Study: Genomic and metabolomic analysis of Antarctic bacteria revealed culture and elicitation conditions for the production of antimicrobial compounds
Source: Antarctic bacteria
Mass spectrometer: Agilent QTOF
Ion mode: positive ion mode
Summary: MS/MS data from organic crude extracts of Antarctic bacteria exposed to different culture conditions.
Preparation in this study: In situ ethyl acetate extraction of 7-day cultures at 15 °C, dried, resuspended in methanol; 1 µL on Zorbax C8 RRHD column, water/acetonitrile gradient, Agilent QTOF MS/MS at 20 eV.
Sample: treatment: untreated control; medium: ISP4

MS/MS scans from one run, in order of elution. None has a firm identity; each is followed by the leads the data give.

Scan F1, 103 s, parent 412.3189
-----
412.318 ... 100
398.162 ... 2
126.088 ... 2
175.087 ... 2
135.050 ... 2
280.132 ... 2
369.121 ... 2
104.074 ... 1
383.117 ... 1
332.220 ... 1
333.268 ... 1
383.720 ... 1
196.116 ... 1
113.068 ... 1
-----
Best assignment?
Tentative composition C27H42NO2+. A better scan would help confirm this.

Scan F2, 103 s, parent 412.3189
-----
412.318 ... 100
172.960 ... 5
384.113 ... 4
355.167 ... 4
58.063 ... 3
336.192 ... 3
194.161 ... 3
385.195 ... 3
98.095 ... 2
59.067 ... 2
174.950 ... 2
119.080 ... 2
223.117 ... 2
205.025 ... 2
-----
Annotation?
The ion is C27H42NO2+. A better scan would help confirm this.

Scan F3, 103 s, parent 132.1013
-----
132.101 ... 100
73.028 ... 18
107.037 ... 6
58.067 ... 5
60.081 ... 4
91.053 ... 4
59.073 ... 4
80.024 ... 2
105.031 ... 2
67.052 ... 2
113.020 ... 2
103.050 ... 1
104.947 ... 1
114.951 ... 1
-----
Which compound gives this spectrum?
Ion C6H14NO2+, likely [M+H]+ of C6H13NO2; structure open. (p = 0.82).
Fragment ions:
132.101 precursor
73.028 C3H5O2+ (loss of C3H9N)
60.081 C3H10N+ (loss of C3H4O2)

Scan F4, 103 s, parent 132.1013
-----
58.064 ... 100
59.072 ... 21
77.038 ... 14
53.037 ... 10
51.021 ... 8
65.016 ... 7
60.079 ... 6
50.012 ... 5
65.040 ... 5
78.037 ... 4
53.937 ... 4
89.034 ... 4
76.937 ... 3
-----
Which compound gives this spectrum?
The ion is C6H14NO2+. A better scan would help confirm this. (p = 0.98).
Chance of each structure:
Alanine betaine, CC(C(=O)[O-])[N+](C)(C)C as [M+H]+ (30%)
(2-methoxy-2-oxoethyl)-trimethylazanium, COC(=O)C[N+](C)(C)C as [M]+ (6%)
Beta-alanine betaine, C[N+](C)(C)CCC(=O)[O-] as [M+H]+ (4%)
(3-hydroxy-2-oxopropyl)-trimethylazanium, C[N+](C)(C)CC(=O)CO as [M]+ (3%)
other (57%)
Fragment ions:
65.040 C5H5+ (loss of CH9NO2)
60.079 C3H10N+ (loss of C3H4O2)
58.064 C3H8N+ (loss of C3H6O2)
53.037 C4H5+ (loss of C2H9NO2)

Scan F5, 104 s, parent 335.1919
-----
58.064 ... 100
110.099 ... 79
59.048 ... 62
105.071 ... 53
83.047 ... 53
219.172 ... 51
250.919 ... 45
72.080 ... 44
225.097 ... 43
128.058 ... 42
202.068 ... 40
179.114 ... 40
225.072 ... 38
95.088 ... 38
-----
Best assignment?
Fragments with one fitting formula: 72.080 C4H10N+, 59.048 C3H7O+, 58.064 C3H8N+.

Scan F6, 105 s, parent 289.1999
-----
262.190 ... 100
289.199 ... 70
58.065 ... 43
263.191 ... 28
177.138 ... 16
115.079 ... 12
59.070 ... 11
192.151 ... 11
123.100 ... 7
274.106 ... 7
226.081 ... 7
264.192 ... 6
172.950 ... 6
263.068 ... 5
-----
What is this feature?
Precursor loses HCN to 262.190. Fragments with one fitting formula: 58.065 C3H8N+.

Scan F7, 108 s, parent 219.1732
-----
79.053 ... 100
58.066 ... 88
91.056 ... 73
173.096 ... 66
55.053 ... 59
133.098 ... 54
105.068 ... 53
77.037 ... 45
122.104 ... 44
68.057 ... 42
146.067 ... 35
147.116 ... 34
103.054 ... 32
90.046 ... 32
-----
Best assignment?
The ion is C15H23O+. Some main peaks are unassigned, so the spectrum may be mixed.

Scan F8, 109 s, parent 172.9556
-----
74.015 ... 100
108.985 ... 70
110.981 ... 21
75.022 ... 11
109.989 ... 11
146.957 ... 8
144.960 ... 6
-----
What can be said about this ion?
Tentative composition C7H3Cl2O+. (p = 0.60).
Chance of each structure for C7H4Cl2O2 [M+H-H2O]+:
2,6-dichlorobenzoic acid, O=C(O)c1c(Cl)cccc1Cl (27%)
other (73%)
Fragment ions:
144.960 C6H3Cl2+ (loss of CO)

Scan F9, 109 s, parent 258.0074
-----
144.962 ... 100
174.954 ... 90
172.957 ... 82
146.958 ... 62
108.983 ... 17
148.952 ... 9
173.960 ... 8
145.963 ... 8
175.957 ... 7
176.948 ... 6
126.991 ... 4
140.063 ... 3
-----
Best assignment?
The ion is C11H10Cl2NO2+.

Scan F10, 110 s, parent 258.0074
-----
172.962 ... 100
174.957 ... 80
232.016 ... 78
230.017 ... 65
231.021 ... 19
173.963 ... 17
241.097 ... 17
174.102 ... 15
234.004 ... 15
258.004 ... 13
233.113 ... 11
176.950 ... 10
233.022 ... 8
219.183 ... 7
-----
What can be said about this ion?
The ion is C11H10Cl2NO2+. A better scan would help confirm this. Some main peaks are unassigned, so the spectrum may be mixed.

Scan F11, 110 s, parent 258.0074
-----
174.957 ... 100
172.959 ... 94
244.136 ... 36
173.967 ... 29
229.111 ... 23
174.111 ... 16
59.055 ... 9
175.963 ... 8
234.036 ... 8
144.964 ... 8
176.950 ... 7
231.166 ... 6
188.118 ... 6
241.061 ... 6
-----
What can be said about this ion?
The ion is C11H10Cl2NO2+. A better scan would help confirm this. Some main peaks are unassigned, so the spectrum may be mixed.

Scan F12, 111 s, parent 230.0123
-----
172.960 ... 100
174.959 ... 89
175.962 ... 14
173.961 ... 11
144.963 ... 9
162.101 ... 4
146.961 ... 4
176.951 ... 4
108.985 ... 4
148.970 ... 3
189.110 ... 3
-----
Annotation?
Tentative composition C10H10Cl2NO+. A better scan would help confirm this. Some main peaks are unassigned, so the spectrum may be mixed.

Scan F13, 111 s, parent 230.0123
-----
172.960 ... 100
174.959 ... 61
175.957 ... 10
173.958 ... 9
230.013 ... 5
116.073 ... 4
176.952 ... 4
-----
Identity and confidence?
Tentative composition C10H10Cl2NO+. A better scan would help confirm this. Some main peaks are unassigned, so the spectrum may be mixed.

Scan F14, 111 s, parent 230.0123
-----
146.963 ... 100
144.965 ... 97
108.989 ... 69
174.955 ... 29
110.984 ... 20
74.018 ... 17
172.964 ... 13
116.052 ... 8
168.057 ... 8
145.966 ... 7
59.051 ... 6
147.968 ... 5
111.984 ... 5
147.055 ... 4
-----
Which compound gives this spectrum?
Tentative composition C10H10Cl2NO+. A better scan would help confirm this. Some main peaks are unassigned, so the spectrum may be mixed.

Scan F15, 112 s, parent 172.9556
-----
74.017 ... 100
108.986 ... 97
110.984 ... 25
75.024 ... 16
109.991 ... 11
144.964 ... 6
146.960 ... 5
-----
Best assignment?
Tentative composition C7H3Cl2O+. May be an in-source fragment. Some main peaks are unassigned, so the spectrum may be mixed.

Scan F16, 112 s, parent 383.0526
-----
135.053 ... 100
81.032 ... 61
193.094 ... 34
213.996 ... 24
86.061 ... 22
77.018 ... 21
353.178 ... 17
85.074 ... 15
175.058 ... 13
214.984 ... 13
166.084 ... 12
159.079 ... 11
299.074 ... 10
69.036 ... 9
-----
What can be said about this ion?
Ranked ion formulas (unconfirmed): C15H15N2O8S+ (81% of fragment height). Fragments with one fitting formula: 86.061 C4H8NO+, 85.074 C4H9N2+.

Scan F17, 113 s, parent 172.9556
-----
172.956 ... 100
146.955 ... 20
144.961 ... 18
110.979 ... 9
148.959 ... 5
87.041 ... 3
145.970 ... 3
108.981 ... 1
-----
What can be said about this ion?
Tentative composition C7H3Cl2O+. May be an in-source fragment.

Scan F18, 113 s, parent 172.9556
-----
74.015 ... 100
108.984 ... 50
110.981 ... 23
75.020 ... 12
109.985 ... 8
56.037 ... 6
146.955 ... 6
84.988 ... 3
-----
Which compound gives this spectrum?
Tentative composition C7H3Cl2O+. May be an in-source fragment. (p = 0.81)

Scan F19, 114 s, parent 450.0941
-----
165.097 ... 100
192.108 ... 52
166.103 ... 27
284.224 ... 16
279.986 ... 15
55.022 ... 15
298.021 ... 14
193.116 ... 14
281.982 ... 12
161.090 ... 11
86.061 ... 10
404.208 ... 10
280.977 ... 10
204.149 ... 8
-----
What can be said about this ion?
Fragments with one fitting formula: 86.061 C4H8NO+.

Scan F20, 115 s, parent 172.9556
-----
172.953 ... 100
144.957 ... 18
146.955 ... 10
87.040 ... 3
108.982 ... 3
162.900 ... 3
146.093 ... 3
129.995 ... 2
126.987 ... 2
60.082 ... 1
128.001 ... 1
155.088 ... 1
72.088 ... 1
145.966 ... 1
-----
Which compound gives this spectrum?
Tentative composition C7H3Cl2O+. May be an in-source fragment.

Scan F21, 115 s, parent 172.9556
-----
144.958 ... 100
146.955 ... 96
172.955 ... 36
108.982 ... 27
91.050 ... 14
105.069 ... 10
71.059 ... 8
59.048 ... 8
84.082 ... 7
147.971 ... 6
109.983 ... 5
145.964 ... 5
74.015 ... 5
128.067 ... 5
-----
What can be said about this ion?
Tentative composition C7H3Cl2O+. May be an in-source fragment.

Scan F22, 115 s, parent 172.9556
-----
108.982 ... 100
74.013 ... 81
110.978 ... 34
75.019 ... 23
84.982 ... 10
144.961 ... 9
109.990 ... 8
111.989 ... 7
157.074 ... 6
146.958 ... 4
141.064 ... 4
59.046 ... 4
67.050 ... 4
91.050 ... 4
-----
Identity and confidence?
Tentative composition C7H3Cl2O+. May be an in-source fragment. Some main peaks are unassigned, so the spectrum may be mixed.

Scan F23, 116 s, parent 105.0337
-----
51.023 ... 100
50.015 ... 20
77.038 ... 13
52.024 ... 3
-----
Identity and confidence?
Tentative composition C7H5O+. (p = 0.85).
Chance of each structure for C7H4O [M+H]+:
bicyclo[4.1.0]hepta-1,3,5-trien-7-one, O=c1c2ccccc12 (15%)
C#CC=CC#CC=O (in silico) (6%)
bicyclo[2.2.0]hexa-1(4),2,5-triene-2-carbaldehyde, O=Cc1cc2ccc1=2 (3%)
other (76%)
Fragment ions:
77.038 C6H5+ (loss of CO)
51.023 C4H3+ (loss of C3H2O)

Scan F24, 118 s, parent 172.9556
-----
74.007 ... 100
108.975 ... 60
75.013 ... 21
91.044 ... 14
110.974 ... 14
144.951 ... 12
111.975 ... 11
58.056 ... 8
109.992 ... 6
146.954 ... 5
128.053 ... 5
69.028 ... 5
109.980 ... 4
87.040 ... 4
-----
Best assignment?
Tentative composition C7H3Cl2O+. A better scan would help confirm this. Some main peaks are unassigned, so the spectrum may be mixed.

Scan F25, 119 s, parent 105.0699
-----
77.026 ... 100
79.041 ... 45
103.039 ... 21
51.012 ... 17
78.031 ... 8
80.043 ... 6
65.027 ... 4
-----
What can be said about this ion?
The ion is C8H9+. A better scan would help confirm this. Some main peaks are unassigned, so the spectrum may be mixed.

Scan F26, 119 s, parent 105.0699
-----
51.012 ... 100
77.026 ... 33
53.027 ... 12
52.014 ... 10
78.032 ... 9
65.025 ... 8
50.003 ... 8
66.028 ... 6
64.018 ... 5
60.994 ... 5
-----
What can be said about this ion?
Tentative composition C8H9+. Some main peaks are unassigned, so the spectrum may be mixed.

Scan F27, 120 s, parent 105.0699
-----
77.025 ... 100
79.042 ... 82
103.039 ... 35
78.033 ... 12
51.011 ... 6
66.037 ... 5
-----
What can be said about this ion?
The ion is C8H9+. A better scan would help confirm this.

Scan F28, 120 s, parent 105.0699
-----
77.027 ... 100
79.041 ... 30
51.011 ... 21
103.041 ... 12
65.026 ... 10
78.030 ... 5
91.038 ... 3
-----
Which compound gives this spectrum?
The ion is C8H9+. A better scan would help confirm this. Some main peaks are unassigned, so the spectrum may be mixed.

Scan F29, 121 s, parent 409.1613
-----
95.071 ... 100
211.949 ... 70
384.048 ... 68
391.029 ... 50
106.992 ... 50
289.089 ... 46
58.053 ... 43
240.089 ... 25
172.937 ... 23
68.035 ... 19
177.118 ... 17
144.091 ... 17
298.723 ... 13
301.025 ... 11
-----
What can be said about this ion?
Tentative composition C22H26NaO6+. A better scan would help confirm this.
